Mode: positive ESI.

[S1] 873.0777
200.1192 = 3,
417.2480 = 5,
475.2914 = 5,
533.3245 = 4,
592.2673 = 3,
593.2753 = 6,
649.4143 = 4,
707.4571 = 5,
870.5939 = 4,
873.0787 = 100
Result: Unknown. tR 658 s.

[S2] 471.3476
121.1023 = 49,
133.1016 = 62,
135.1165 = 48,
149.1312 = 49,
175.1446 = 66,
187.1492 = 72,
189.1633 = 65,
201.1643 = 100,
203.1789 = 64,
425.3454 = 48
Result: By mass alone: 135.1165 C10H15+, 133.1016 C10H13+. tR 475 s.

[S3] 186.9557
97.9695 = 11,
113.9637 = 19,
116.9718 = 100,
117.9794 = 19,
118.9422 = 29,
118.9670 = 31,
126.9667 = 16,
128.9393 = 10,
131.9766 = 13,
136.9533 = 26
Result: Reads as inorganic or metal-containing ion. tR 811 s.

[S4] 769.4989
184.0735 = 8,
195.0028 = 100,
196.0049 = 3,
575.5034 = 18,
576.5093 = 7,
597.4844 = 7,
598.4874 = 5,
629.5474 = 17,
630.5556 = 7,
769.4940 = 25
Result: Assigned ions: 629.5474 C39H74NaO4+, 195.0028 C3H9NaO6P+. Likely formula C40H75O10P ([M+Na]+, ion C40H75NaO10P+). Likely class: Glycerophospholipids. tR 558 s.

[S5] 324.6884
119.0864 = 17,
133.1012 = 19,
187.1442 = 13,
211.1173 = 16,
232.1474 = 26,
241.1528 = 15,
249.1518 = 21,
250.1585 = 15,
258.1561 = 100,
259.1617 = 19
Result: No confident match or formula. tR 411 s.

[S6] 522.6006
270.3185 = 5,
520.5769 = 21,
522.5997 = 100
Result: Ion formula probably C36H76N+. A better scan would help confirm this. tR 744 s.

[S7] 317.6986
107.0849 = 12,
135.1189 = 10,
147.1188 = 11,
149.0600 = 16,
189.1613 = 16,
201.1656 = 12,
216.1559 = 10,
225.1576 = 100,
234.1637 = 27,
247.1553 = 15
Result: By mass alone: 107.0849 C8H11+. tR 435 s.

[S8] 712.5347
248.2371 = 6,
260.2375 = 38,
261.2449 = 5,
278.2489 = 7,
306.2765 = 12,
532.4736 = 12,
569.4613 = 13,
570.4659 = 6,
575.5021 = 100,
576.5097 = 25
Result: Precursor loses C6H12O6 to 532.4736. Assigned ions: 575.5021 C37H67O4+, 532.4736 C34H62NO3+, 278.2489 C18H32NO+, 260.2375 C18H30N+, 248.2371 C17H30N+. A weak lead: HexCer 34:3;O3, C40H73NO9, [M+H]+. tR 576 s.

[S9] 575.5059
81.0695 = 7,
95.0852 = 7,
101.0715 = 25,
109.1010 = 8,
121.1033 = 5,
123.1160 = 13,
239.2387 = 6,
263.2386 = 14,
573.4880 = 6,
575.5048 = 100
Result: By mass alone: 123.1160 C9H15+, 109.1010 C8H13+, 101.0715 C4H9N2O+, 95.0852 C7H11+, 81.0695 C6H9+. tR 589 s.

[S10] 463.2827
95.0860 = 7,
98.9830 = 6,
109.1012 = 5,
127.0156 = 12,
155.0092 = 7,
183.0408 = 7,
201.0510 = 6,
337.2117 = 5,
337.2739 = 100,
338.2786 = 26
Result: Tentatively CCCCCC=CCC=CCCCCCCCC(=O)OCC(O)COP(=O)(O)OCC or a related isomer (C23H43O7P, [M+H]+). Likely class: Glycerophospholipids. Another ion of the same compound would help confirm this. tR 450 s.

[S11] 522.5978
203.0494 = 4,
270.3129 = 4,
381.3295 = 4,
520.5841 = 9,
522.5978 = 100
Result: Composition C36H76N+; not identified further. tR 584 s.

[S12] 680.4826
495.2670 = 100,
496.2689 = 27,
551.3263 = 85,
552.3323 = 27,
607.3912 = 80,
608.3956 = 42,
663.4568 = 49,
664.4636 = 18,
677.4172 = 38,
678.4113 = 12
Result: Precursor loses NH3 to 663.4568. Fragments: 663.4568 C42H64O4P+, 607.3912 C38H56O4P+, 551.3263 C34H48O4P+, 495.2670 C30H40O4P+. [M+NH4]+ of C42H63O4P, probably Tris(2,4-di-tert-butylphenyl)phosphate, CC(C)(C)c1ccc(OP(=O)(Oc2ccc(C(C)(C)C)cc2C(C)(C)C)Oc2ccc(C(C)(C)C)cc2C(C)(C)C)c(C(C)(C)C)c1. Likely class: Organic phosphoric acids and derivatives. tR 712 s.
Chance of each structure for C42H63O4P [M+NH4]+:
  Tris(2,4-di-tert-butylphenyl)phosphate, CC(C)(C)c1ccc(OP(=O)(Oc2ccc(C(C)(C)C)cc2C(C)(C)C)Oc2ccc(C(C)(C)C)cc2C(C)(C)C)c(C(C)(C)C)c1, p=0.79
  other, p=0.21

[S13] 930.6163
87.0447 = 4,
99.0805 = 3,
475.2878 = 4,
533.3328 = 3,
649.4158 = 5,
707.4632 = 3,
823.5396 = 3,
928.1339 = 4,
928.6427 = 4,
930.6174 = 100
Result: By mass alone: 99.0805 C6H11O+, 87.0447 C4H7O2+. tR 680 s.

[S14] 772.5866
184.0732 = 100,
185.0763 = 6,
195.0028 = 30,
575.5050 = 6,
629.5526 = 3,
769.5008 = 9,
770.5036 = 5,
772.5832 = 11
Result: Ion formula probably C43H83NO8P+. tR 593 s.

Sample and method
Source given for the study: food metagenome
MS platform: maXis
Preparation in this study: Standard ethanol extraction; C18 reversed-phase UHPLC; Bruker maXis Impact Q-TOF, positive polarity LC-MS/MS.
Sample metadata: treatment: raw; extract: ethanol; material: barlett pear; method: C18 RP-UHPLC, positive mode, maXis Impact
Title: GFOP - Food - Plate12 fruit vegetable
Keywords: Global FoodOmics, food, fruit, vegetable, GFOP, metabolome
Accession: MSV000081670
